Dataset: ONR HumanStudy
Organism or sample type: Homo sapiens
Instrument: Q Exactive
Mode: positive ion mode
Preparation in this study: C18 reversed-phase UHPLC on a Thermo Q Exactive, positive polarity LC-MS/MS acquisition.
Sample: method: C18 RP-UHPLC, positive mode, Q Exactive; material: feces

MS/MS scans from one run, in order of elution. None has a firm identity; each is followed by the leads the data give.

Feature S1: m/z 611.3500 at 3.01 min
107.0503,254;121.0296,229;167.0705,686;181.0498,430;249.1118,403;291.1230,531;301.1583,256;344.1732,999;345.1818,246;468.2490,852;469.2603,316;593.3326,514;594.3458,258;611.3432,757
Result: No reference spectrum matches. Formula: undetermined.

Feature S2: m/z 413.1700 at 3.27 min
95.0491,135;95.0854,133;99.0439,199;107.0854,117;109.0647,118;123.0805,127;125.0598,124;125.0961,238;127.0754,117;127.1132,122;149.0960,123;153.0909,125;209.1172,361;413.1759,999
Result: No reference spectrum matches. Formula candidates: C20H30O7P+ (score 0.09, explains 91%); C22H25N2O6+ (score 0.08, explains 91%). Fragments with one fitting formula: 107.0854 C8H11+, 95.0854 C7H11+.

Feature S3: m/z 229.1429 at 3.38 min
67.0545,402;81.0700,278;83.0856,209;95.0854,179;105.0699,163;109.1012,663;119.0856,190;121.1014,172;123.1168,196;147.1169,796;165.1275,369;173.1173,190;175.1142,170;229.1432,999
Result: Fragments: 165.1275 C11H17O+, 147.1169 C11H15+, 109.1012 C8H13+, 67.0545 C5H7+. A weak lead: FA 12:2;O2, C12H20O4, [M+H]+.

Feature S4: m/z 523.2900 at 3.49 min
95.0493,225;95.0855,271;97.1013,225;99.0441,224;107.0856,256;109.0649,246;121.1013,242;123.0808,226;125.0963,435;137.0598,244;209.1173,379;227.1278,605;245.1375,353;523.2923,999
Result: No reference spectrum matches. Formula: undetermined. Fragments with one fitting formula: 107.0856 C8H11+, 97.1013 C7H13+, 95.0855 C7H11+.

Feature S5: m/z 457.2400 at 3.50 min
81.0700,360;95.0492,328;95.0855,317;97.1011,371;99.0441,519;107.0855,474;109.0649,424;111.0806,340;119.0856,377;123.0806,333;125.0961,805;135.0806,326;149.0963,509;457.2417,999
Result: Fragment formulas: 119.0856 C9H11+, 109.0649 C7H9O+, 107.0855 C8H11+, 99.0441 C5H7O2+. Best ion formula, uncertain: C23H37O9+.

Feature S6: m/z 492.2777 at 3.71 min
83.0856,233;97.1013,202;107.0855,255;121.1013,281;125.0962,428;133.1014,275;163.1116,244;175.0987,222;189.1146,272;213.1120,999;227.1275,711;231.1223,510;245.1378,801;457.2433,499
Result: Ion formula C23H42NO10+; adduct and structure open. A better scan would help confirm this.

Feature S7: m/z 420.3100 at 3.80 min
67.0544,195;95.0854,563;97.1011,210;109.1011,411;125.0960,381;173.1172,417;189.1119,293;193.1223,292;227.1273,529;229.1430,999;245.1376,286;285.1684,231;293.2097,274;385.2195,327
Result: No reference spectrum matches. Formula candidates: C25H42NO4+ (score 0.34, explains 82%). Fragments with one fitting formula: 109.1011 C8H13+, 97.1011 C7H13+, 95.0854 C7H11+.

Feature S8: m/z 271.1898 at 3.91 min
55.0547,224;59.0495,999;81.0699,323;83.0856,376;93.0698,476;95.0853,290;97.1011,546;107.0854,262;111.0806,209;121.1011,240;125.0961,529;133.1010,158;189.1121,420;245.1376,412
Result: Fragment formulas: 189.1121 C9H17O4+, 97.1011 C7H13+, 93.0698 C7H9+, 59.0495 C3H7O+. Ion C15H27O4+, likely [M+H]+ of C15H26O4; structure open.

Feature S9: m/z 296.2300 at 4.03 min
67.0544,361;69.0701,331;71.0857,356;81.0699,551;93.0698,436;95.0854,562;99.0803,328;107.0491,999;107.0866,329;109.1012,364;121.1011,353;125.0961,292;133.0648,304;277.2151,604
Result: Ion formula C18H31O3+; adduct and structure open. What was isolated is the M+1 isotope of that ion.

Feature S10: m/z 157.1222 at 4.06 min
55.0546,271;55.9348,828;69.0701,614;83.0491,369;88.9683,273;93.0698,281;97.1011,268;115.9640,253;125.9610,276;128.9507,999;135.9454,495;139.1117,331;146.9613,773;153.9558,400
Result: Fragment formulas: 139.1117 C9H15O+, 97.1011 C7H13+, 93.0698 C7H9+, 83.0491 C5H7O+, 69.0701 C5H9+, 55.0546 C4H7+. Ion C9H17O2+, likely [M+H]+ of C9H16O2; structure open. Much of the strong signal is not assigned to this ion.

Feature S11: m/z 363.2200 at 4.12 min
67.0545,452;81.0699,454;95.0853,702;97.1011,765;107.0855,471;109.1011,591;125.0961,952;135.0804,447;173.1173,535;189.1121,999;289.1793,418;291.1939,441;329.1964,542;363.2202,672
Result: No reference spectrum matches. Formula: undetermined. Fragments with one fitting formula: 109.1011 C8H13+, 97.1011 C7H13+, 95.0853 C7H11+.

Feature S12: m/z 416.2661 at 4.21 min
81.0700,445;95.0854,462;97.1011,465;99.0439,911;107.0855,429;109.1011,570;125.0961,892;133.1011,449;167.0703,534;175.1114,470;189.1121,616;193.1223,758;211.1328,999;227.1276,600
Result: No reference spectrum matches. Formula candidates: C21H38NO7+ (score 0.32, explains 100%). Fragments with one fitting formula: 109.1011 C8H13+, 97.1011 C7H13+, 95.0854 C7H11+.

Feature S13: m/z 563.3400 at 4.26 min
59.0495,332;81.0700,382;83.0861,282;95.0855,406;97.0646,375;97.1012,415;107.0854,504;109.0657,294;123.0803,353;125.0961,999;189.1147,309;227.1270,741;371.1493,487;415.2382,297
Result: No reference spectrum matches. Formula: undetermined. Fragments with one fitting formula: 107.0854 C8H11+, 97.1012 C7H13+, 95.0855 C7H11+.

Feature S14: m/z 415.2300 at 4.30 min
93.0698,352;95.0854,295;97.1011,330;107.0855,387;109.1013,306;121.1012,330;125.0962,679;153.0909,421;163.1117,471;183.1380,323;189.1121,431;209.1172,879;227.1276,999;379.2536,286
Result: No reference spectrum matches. Formula candidates: C21H35O8+ (score 0.15, explains 83%). Losses from the precursor: HCl to 379.2536. Fragments with one fitting formula: 107.0855 C8H11+, 97.1011 C7H13+, 93.0698 C7H9+.

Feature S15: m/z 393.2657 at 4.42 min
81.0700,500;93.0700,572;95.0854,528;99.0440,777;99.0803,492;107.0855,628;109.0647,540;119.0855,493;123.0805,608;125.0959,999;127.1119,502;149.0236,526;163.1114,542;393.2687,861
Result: Fragment formulas: 107.0855 C8H11+, 99.0440 C5H7O2+, 93.0700 C7H9+. Best ion formula, uncertain: C23H37O5+.

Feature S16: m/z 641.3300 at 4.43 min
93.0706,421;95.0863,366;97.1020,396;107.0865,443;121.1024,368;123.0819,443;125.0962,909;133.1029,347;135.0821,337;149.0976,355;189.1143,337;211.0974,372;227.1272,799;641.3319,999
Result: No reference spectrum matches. Formula: undetermined. Fragments with one fitting formula: 107.0865 C8H11+, 97.1020 C7H13+, 93.0706 C7H9+.

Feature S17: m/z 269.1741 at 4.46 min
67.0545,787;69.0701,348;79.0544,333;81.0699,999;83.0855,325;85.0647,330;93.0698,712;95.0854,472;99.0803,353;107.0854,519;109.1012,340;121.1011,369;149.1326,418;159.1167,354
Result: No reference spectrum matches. Formula candidates: C15H25O4+ (score 0.58, explains 96%). If C15H25O4+: peaks explained: 93.0698 C7H9+, 81.0699 C6H9+, 67.0545 C5H7+.

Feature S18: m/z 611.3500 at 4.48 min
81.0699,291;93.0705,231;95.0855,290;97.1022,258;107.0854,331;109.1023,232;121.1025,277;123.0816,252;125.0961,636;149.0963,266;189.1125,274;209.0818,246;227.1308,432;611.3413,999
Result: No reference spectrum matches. Formula: undetermined. Fragments with one fitting formula: 107.0854 C8H11+, 95.0855 C7H11+, 81.0699 C6H9+.

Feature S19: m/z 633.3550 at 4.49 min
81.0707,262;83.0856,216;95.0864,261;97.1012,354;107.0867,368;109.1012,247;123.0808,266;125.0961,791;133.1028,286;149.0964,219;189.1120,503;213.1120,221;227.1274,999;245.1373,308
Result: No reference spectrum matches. Formula: undetermined. Fragments with one fitting formula: 107.0867 C8H11+, 97.1012 C7H13+, 81.0707 C6H9+.

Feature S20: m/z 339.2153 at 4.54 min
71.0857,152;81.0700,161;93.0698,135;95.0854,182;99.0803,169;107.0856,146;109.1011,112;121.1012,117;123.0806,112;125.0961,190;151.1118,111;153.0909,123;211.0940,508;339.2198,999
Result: Assigned ions: 99.0803 C6H11O+, 95.0854 C7H11+, 81.0700 C6H9+. Ion C19H31O5+, likely [M+H]+ of C19H30O5; structure open.

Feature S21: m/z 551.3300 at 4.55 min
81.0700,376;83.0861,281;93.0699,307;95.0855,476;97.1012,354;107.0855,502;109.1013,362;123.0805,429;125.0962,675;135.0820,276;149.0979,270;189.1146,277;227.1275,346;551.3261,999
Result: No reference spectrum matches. Formula: undetermined. Fragments with one fitting formula: 107.0855 C8H11+, 95.0855 C7H11+, 81.0700 C6H9+.

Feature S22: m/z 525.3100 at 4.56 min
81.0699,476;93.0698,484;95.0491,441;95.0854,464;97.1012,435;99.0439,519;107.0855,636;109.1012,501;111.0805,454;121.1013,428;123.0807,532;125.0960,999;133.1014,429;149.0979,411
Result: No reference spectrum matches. Formula: undetermined. Fragments with one fitting formula: 109.1012 C8H13+, 107.0855 C8H11+, 93.0698 C7H9+.

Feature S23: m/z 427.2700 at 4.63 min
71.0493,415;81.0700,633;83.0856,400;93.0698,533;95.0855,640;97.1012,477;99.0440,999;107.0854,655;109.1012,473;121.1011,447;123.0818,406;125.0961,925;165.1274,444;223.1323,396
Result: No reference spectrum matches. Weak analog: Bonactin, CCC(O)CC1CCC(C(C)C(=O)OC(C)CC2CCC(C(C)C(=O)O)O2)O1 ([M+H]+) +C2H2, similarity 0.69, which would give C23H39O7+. Formula candidates: C23H39O7+ (score 0.25, explains 95%). Fragments with one fitting formula: 107.0854 C8H11+, 95.0855 C7H11+, 81.0700 C6H9+.

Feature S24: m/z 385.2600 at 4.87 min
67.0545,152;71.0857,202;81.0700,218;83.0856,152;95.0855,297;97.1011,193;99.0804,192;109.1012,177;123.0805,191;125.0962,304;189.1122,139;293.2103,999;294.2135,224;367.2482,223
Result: Best ion formula, uncertain: C21H37O6+. This ion alone may not settle the call.

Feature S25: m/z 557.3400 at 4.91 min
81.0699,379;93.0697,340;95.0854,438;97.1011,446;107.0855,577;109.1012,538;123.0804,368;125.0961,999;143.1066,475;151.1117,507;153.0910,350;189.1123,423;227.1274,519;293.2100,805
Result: Best ion formula, uncertain: C31H50NaO7+. This ion alone may not settle the call.

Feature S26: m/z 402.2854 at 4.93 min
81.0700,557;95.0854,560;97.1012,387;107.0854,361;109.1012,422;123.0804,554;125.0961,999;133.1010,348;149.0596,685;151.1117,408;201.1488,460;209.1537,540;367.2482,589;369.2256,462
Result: Main product ions: 367.2482 C21H35O5+, 149.0596 C9H9O2+. Ion C21H40NO6+, likely [M+NH4]+ of C21H36O6; structure open.

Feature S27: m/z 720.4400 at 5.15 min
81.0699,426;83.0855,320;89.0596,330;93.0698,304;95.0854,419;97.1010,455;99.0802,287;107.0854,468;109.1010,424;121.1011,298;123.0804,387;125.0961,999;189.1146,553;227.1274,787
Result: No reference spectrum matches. Formula: undetermined. Fragments with one fitting formula: 107.0854 C8H11+, 97.1010 C7H13+, 81.0699 C6H9+.

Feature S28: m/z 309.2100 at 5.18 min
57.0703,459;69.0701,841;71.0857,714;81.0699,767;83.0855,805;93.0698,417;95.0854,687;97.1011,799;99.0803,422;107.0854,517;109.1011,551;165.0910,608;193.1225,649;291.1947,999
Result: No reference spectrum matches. Formula: undetermined. Fragments with one fitting formula: 97.1011 C7H13+, 83.0855 C6H11+, 69.0701 C5H9+.

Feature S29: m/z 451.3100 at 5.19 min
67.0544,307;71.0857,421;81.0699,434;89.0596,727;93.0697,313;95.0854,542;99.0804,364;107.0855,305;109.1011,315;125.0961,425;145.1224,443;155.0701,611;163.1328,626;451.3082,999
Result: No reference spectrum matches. Formula: undetermined. Fragments with one fitting formula: 163.1328 C8H19O3+, 95.0854 C7H11+, 89.0596 C4H9O2+. Possible markers: 89.0596 (polyethylene glycol unit).
